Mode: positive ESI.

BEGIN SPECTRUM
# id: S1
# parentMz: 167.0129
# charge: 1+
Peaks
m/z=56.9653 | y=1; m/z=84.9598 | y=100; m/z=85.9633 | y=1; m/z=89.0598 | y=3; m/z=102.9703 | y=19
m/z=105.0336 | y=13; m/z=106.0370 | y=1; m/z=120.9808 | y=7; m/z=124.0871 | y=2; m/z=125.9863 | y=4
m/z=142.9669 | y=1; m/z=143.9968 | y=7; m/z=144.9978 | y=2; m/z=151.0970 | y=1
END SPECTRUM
Likely inorganic or metal-containing ion. (p = 0.80). tR 27 s.

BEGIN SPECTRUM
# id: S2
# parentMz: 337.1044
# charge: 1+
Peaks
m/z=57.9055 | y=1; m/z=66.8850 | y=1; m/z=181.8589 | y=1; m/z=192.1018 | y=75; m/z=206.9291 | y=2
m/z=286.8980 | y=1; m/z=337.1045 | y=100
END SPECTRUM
Ion formula C18H18NaO5+; adduct and structure open. Another ion of the same compound would help confirm this. tR 27 s.

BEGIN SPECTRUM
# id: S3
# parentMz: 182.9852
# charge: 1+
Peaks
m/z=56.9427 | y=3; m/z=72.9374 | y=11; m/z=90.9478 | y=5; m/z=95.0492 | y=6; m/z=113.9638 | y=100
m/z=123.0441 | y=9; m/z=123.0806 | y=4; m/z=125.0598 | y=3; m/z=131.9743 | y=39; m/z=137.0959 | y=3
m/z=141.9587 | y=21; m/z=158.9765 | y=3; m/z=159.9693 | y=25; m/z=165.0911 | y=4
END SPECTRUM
Likely inorganic or metal-containing ion. (p = 0.80). tR 28 s.

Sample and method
Source: Homo sapiens
Instrument: Q Exactive
Study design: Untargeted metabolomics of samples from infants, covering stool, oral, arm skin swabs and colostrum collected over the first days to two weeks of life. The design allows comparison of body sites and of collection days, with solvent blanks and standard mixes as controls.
Extract: ethanol-water (9:1)
Method: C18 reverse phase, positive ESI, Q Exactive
